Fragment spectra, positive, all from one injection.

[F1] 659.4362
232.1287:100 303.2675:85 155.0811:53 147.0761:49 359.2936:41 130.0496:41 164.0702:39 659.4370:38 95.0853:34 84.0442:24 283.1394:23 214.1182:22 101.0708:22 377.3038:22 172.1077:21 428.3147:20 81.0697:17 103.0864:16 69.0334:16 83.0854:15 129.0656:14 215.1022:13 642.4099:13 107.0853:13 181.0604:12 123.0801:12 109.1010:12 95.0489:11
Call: [M+H]+ of C36H58N4O7; a weak lead is Fusaristatin A, C=C1NC(=O)C(C)C(CCC(C)C(=O)C=CC(C)=CCCC(C)CCCCCC)OC(=O)C(CCC(N)=O)NC(=O)C(C)CNC1=O or something close to it. Observed at 7.0 min.
Possible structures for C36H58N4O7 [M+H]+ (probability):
Fusaristatin A, C=C1NC(=O)C(C)C(CCC(C)C(=O)C=CC(C)=CCCC(C)CCCCCC)OC(=O)C(CCC(N)=O)NC(=O)C(C)CNC1=O (0.69)
not listed (0.31)
Peak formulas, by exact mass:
m/z 69.0334 C4H5O+
m/z 81.0697 C6H9+
m/z 83.0854 C6H11+
m/z 84.0442 C4H6NO+
m/z 95.0489 C6H7O+
m/z 95.0853 C7H11+
m/z 101.0708 C4H9N2O+
m/z 103.0864 C4H11N2O+
m/z 107.0853 C8H11+
m/z 109.1010 C8H13+
m/z 123.0801 C8H11O+
m/z 129.0656 C5H9N2O2+
m/z 130.0496 C5H8NO3+
m/z 147.0761 C5H11N2O3+
m/z 155.0811 C7H11N2O2+
m/z 164.0702 C9H10NO2+
m/z 172.1077 C7H14N3O2+
m/z 181.0604 C8H9N2O3+
m/z 214.1182 C9H16N3O3+
m/z 215.1022 C9H15N2O4+
m/z 232.1287 C9H18N3O4+
m/z 283.1394 C12H19N4O4+
m/z 303.2675 C21H35O+
m/z 359.2936 C24H39O2+
m/z 377.3038 C24H41O3+
m/z 428.3147 C27H42NO3+
m/z 642.4099 C36H56N3O7+
m/z 659.4370 C36H59N4O7+ precursor

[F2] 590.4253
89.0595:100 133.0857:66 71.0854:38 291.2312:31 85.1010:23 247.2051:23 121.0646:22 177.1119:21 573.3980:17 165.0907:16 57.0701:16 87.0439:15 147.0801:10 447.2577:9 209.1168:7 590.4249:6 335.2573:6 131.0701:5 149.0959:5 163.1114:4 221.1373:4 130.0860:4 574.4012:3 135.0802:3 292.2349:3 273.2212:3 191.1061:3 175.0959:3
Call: [M+NH4]+ of C31H56O9; a weak lead is CCCCCCCCCc1ccc(OCCOCCOCCOCCOCCOCCOCCOCCO)cc1 or something close to it. Likely class: Phenol ethers. Observed at 7.1 min.
Possible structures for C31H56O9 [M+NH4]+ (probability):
CCCCCCCCCc1ccc(OCCOCCOCCOCCOCCOCCOCCOCCO)cc1 (0.30)
CCCCCCC(C)(C)c1ccc(OCCOCCOCCOCCOCCOCCOCCOCCO)cc1 (0.20)
not listed (0.50)
Peak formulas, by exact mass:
m/z 57.0701 C4H9+
m/z 71.0854 C5H11+
m/z 85.1010 C6H13+
m/z 87.0439 C4H7O2+
m/z 121.0646 C8H9O+
m/z 131.0701 C6H11O3+
m/z 147.0801 C10H11O+
m/z 149.0959 C10H13O+
m/z 163.1114 C11H15O+
m/z 165.0907 C10H13O2+
m/z 209.1168 C12H17O3+
m/z 247.2051 C17H27O+
m/z 291.2312 C19H31O2+
m/z 447.2577 C22H39O9+
m/z 573.3980 C31H57O9+
m/z 590.4249 C31H60NO9+ precursor

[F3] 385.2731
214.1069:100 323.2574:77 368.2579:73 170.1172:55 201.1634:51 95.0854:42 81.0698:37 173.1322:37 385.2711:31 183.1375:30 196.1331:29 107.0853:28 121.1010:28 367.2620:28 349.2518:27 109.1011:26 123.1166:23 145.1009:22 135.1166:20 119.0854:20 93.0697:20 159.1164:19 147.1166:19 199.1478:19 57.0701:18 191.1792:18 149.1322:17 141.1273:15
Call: Ion formula C25H37O3+; adduct and structure open. Observed at 7.1 min.
Peak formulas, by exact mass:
m/z 57.0701 C4H9+
m/z 81.0698 C6H9+
m/z 93.0697 C7H9+
m/z 95.0854 C7H11+
m/z 107.0853 C8H11+
m/z 109.1011 C8H13+
m/z 119.0854 C9H11+
m/z 121.1010 C9H13+
m/z 123.1166 C9H15+
m/z 135.1166 C10H15+
m/z 141.1273 C9H17O+
m/z 145.1009 C11H13+
m/z 147.1166 C11H15+
m/z 149.1322 C11H17+
m/z 159.1164 C12H15+
m/z 173.1322 C13H17+
m/z 183.1375 C11H19O2+
m/z 191.1792 C14H23+
m/z 199.1478 C15H19+
m/z 201.1634 C15H21+
m/z 349.2518 C25H33O+
m/z 367.2620 C25H35O2+
m/z 385.2711 C25H37O3+ precursor

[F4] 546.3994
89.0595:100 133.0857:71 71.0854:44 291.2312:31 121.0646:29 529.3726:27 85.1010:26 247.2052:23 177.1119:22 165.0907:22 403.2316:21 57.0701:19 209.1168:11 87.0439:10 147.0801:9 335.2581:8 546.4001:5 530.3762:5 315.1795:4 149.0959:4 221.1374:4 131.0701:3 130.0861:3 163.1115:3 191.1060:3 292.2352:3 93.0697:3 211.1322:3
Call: [M+NH4]+ of C29H52O8; a weak lead is CCCCCCCCCc1ccc(OCCOCCOCCOCCOCCOCCOCCO)cc1 or something close to it. Observed at 7.1 min.
Possible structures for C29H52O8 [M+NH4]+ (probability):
CCCCCCCCCc1ccc(OCCOCCOCCOCCOCCOCCOCCO)cc1 (0.22)
CCCCCCC(C)(C)c1ccc(OCCOCCOCCOCCOCCOCCOCCO)cc1 (0.18)
not listed (0.60)
Peak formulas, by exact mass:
m/z 57.0701 C4H9+
m/z 71.0854 C5H11+
m/z 85.1010 C6H13+
m/z 87.0439 C4H7O2+
m/z 121.0646 C8H9O+
m/z 147.0801 C10H11O+
m/z 149.0959 C10H13O+
m/z 165.0907 C10H13O2+
m/z 209.1168 C12H17O3+
m/z 247.2052 C17H27O+
m/z 291.2312 C19H31O2+
m/z 315.1795 C16H27O6+
m/z 403.2316 C20H35O8+
m/z 529.3726 C29H53O8+
m/z 546.4001 C29H56NO8+ precursor

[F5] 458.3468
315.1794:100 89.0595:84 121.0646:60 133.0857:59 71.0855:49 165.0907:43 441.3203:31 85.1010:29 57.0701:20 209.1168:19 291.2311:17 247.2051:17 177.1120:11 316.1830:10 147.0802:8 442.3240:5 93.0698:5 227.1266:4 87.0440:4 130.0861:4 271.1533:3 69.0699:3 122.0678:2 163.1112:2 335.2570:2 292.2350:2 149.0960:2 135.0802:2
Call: [M+NH4]+ of C25H44O6; a weak lead is CCCCCCCCCc1ccc(OCCOCCOCCOCCOCCO)cc1 or something close to it. Likely class: Benzene and substituted derivatives. Observed at 7.1 min.
Possible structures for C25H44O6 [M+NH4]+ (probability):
CCCCCCC(C)(C)c1ccc(OCCOCCOCCOCCOCCO)cc1 (0.28)
CCCCCCCCCc1ccc(OCCOCCOCCOCCOCCO)cc1 (0.14)
not listed (0.58)
Peak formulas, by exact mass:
m/z 57.0701 C4H9+
m/z 71.0855 C5H11+
m/z 85.1010 C6H13+
m/z 87.0440 C4H7O2+
m/z 93.0698 C7H9+
m/z 121.0646 C8H9O+
m/z 147.0802 C10H11O+
m/z 165.0907 C10H13O2+
m/z 209.1168 C12H17O3+
m/z 227.1266 C12H19O4+
m/z 247.2051 C17H27O+
m/z 315.1794 C16H27O6+
m/z 441.3203 C25H45O6+

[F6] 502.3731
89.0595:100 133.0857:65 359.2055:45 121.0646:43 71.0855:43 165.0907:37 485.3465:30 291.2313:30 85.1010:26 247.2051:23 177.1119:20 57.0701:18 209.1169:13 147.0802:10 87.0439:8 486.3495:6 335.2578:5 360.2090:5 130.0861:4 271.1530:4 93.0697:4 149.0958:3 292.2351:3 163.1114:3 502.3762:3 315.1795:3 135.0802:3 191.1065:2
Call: [M+NH4]+ of C27H48O7; a weak lead is CCCCCCCCCc1ccc(OCCOCCOCCOCCOCCOCCO)cc1 or something close to it. Likely class: Benzene and substituted derivatives. Observed at 7.1 min.
Possible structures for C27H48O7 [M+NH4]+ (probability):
CCCCCCC(C)(C)c1ccc(OCCOCCOCCOCCOCCOCCO)cc1 (0.21)
CCCCCCCCCc1ccc(OCCOCCOCCOCCOCCOCCO)cc1 (0.14)
not listed (0.65)
Peak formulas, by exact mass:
m/z 57.0701 C4H9+
m/z 71.0855 C5H11+
m/z 85.1010 C6H13+
m/z 87.0439 C4H7O2+
m/z 121.0646 C8H9O+
m/z 147.0802 C10H11O+
m/z 165.0907 C10H13O2+
m/z 209.1169 C12H17O3+
m/z 247.2051 C17H27O+
m/z 271.1530 C14H23O5+
m/z 359.2055 C18H31O7+
m/z 485.3465 C27H49O7+
m/z 502.3762 C27H52NO7+ precursor

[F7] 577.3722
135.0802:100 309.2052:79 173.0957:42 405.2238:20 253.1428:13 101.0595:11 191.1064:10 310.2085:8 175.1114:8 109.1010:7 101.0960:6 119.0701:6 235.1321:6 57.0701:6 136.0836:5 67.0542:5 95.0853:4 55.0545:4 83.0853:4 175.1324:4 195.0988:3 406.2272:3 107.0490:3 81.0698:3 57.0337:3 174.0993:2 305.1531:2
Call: C33H53O8+; most likely C33H52O8 as [M+H]+. No structure assigned. Observed at 7.1 min.
Possible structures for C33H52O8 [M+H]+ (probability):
CCCCOCCOCC(O)COc1ccc(C(C)(C)c2ccc(OCC(O)COCCOCCCC)cc2)cc1 (in silico) (0.17)
not listed (0.83)
Peak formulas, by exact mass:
m/z 57.0701 C4H9+
m/z 67.0542 C5H7+
m/z 101.0595 C5H9O2+
m/z 101.0960 C6H13O+
m/z 109.1010 C8H13+
m/z 119.0701 C5H11O3+
m/z 135.0802 C9H11O+
m/z 173.0957 C12H13O+
m/z 175.1114 C12H15O+
m/z 191.1064 C12H15O2+
m/z 235.1321 C14H19O3+
m/z 253.1428 C14H21O4+
m/z 309.2052 C18H29O4+

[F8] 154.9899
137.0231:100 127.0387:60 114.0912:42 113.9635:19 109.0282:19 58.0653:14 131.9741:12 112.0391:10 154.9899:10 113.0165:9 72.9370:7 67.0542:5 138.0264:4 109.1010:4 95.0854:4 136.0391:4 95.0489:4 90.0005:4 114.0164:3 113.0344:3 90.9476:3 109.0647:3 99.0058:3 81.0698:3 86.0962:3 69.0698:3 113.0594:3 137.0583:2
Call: Likely iron adduct ion: FeC4H7N2O+. A better scan would help confirm this. Observed at 7.1 min.

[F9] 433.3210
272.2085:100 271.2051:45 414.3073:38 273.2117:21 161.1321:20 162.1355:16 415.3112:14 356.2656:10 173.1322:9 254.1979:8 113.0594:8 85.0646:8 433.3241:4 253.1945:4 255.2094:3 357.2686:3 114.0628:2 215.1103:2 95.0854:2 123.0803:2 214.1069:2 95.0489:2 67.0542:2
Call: Tentative composition C27H43O4+. What was isolated is the M+2 isotope of that ion. Observed at 7.2 min.

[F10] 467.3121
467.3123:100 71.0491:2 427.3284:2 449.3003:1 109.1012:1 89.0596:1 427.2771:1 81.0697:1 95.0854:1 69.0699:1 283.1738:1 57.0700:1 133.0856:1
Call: A weak lead: LPA 20:0, C23H47O7P, [M+H]+. A better scan would help confirm this. Observed at 7.2 min.
Peak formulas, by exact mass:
m/z 57.0700 C4H9+
m/z 69.0699 C5H9+
m/z 71.0491 C4H7O+
m/z 81.0697 C6H9+
m/z 89.0596 C4H9O2+
m/z 95.0854 C7H11+
m/z 109.1012 C8H13+
m/z 133.0856 C6H13O3+
m/z 449.3003 C23H46O6P+
m/z 467.3123 C23H48O7P+ precursor

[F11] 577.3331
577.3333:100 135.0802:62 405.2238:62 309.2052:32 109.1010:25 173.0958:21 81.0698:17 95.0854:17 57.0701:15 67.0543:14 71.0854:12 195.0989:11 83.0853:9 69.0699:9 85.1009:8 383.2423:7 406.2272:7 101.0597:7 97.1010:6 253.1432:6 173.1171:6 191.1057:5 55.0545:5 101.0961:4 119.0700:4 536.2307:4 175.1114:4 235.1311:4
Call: C30H50NaO9+; most likely C30H50O9 as [M+Na]+. No structure assigned. Observed at 7.2 min.
Peak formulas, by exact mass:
m/z 55.0545 C4H7+
m/z 57.0701 C4H9+
m/z 67.0543 C5H7+
m/z 69.0699 C5H9+
m/z 71.0854 C5H11+
m/z 81.0698 C6H9+
m/z 83.0853 C6H11+
m/z 85.1009 C6H13+
m/z 95.0854 C7H11+
m/z 97.1010 C7H13+
m/z 101.0597 C5H9O2+
m/z 101.0961 C6H13O+
m/z 109.1010 C8H13+
m/z 119.0700 C5H11O3+
m/z 135.0802 C9H11O+
m/z 173.0958 C12H13O+
m/z 173.1171 C9H17O3+
m/z 175.1114 C12H15O+
m/z 191.1057 C12H15O2+
m/z 195.0989 C9H16NaO3+
m/z 253.1432 C14H21O4+
m/z 309.2052 C18H29O4+
m/z 383.2423 C21H35O6+
m/z 405.2238 C21H34NaO6+
m/z 577.3333 C30H50NaO9+ precursor

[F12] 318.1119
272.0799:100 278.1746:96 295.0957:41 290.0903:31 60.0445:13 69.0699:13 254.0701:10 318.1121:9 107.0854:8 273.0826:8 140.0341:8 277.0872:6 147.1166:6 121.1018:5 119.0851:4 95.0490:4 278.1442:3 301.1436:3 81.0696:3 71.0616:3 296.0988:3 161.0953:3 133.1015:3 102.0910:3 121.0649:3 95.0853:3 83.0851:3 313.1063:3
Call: Fragments with one fitting formula: 147.1166 C11H15+, 140.0341 C6H6NO3+, 107.0854 C8H11+, 69.0699 C5H9+, 60.0445 C2H6NO+. Observed at 7.2 min.

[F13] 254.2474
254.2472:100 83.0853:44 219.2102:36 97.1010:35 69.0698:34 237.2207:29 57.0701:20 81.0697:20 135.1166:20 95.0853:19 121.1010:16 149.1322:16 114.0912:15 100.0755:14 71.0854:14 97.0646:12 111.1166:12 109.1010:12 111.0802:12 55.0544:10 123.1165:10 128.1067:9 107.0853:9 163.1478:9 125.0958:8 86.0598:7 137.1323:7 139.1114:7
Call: C16H32NO+; most likely C16H31NO as [M+H]+. No structure assigned. Likely class: Fatty Acyls. Observed at 7.2 min.
Peak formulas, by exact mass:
m/z 55.0544 C4H7+
m/z 57.0701 C4H9+
m/z 69.0698 C5H9+
m/z 71.0854 C5H11+
m/z 81.0697 C6H9+
m/z 83.0853 C6H11+
m/z 86.0598 C4H8NO+
m/z 95.0853 C7H11+
m/z 97.0646 C6H9O+
m/z 97.1010 C7H13+
m/z 100.0755 C5H10NO+
m/z 107.0853 C8H11+
m/z 109.1010 C8H13+
m/z 111.0802 C7H11O+
m/z 111.1166 C8H15+
m/z 114.0912 C6H12NO+
m/z 121.1010 C9H13+
m/z 123.1165 C9H15+
m/z 125.0958 C8H13O+
m/z 128.1067 C7H14NO+
m/z 135.1166 C10H15+
m/z 137.1323 C10H17+
m/z 139.1114 C9H15O+
m/z 219.2102 C16H27+
m/z 237.2207 C16H29O+
m/z 254.2472 C16H32NO+ precursor

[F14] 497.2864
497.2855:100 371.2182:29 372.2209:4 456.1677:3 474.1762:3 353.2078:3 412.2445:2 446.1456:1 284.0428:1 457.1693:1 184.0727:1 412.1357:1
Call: C28H42NaO6+; most likely C28H42O6 as [M+Na]+. No structure assigned. Observed at 7.2 min.
Peak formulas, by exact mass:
m/z 353.2078 C21H30NaO3+
m/z 371.2182 C21H32NaO4+
m/z 497.2855 C28H42NaO6+ precursor

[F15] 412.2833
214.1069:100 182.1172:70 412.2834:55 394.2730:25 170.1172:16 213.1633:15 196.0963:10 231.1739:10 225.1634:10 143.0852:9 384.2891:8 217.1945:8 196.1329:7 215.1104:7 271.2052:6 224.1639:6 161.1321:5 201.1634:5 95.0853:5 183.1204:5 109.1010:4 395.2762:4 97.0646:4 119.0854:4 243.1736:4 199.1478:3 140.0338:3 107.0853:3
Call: Ion formula C26H38NO3+; adduct and structure open. Observed at 7.2 min.
Peak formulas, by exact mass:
m/z 95.0853 C7H11+
m/z 97.0646 C6H9O+
m/z 109.1010 C8H13+
m/z 119.0854 C9H11+
m/z 143.0852 C11H11+
m/z 161.1321 C12H17+
m/z 170.1172 C9H16NO2+
m/z 182.1172 C10H16NO2+
m/z 196.0963 C10H14NO3+
m/z 196.1329 C11H18NO2+
m/z 201.1634 C15H21+
m/z 213.1633 C16H21+
m/z 217.1945 C16H25+
m/z 224.1639 C13H22NO2+
m/z 225.1634 C17H21+
m/z 231.1739 C16H23O+
m/z 271.2052 C19H27O+
m/z 384.2891 C25H38NO2+
m/z 394.2730 C26H36NO2+
m/z 412.2834 C26H38NO3+ precursor

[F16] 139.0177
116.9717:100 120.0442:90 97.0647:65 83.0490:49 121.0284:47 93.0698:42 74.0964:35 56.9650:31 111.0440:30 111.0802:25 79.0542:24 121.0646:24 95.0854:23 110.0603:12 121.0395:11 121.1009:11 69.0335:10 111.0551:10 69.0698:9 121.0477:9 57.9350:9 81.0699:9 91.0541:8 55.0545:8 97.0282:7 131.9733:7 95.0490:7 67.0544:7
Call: Fragments with one fitting formula: 55.0545 C4H7+. Observed at 7.3 min.

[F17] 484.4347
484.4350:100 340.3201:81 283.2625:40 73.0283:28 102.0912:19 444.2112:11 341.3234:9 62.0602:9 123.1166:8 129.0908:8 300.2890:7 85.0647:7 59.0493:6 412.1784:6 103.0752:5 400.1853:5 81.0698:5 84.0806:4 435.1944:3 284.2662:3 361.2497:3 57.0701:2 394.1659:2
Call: Tentative composition C29H58NO4+. Observed at 7.3 min.
Peak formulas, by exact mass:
m/z 59.0493 C3H7O+
m/z 62.0602 C2H8NO+
m/z 73.0283 C3H5O2+
m/z 81.0698 C6H9+
m/z 84.0806 C5H10N+
m/z 85.0647 C5H9O+
m/z 102.0912 C5H12NO+
m/z 103.0752 C5H11O2+
m/z 123.1166 C9H15+
m/z 129.0908 C7H13O2+
m/z 283.2625 C18H35O2+
m/z 300.2890 C18H38NO2+
m/z 340.3201 C21H42NO2+
m/z 484.4350 C29H58NO4+ precursor

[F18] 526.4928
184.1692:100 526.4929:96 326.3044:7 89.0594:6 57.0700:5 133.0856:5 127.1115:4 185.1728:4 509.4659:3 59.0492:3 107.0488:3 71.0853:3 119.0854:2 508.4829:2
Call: Tentative composition C31H64N3O3+. Observed at 7.3 min.
Possible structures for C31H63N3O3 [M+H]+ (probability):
CCCCCCCC(=O)NCCCNCCCCNC(=O)CCCCCCCCCCCCCCCO (in silico) (0.06)
CCCCCCCCCCCCCC(O)CC(=O)NCCCCNCCCNC(=O)CCCCCCC (in silico) (0.04)
not listed (0.90)
Peak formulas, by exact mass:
m/z 57.0700 C4H9+
m/z 127.1115 C8H15O+
m/z 184.1692 C11H22NO+
m/z 326.3044 C20H40NO2+
m/z 526.4929 C31H64N3O3+ precursor

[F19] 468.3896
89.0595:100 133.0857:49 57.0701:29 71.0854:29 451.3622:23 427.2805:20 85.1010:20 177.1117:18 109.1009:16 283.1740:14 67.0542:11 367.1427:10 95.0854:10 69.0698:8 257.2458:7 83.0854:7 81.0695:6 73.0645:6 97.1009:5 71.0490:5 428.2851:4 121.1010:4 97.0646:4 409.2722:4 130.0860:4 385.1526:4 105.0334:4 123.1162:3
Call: [M+NH4]+ of C24H50O7; a weak lead is Hexaethylene glycol monododecyl ether, CCCCCCCCCCCCOCCOCCOCCOCCOCCOCCO or something close to it. Observed at 7.3 min.
Possible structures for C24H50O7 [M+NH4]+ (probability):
Hexaethylene glycol monododecyl ether, CCCCCCCCCCCCOCCOCCOCCOCCOCCOCCO (0.54)
not listed (0.46)
Peak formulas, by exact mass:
m/z 57.0701 C4H9+
m/z 67.0542 C5H7+
m/z 69.0698 C5H9+
m/z 71.0490 C4H7O+
m/z 71.0854 C5H11+
m/z 73.0645 C4H9O+
m/z 81.0695 C6H9+
m/z 83.0854 C6H11+
m/z 85.1010 C6H13+
m/z 95.0854 C7H11+
m/z 97.0646 C6H9O+
m/z 97.1009 C7H13+
m/z 109.1009 C8H13+
m/z 121.1010 C9H13+
m/z 283.1740 C12H27O7+
m/z 451.3622 C24H51O7+

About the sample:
Organism: Alternaria
Mass spectrometer: Q Exactive
Time: 3 weeks
Method: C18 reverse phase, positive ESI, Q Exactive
Extract: ethyl acetate
Material: fungal culture extract
Title: Chemical and Genetic Fungal Diversity
Tags: LCMS, ALTERNARIA
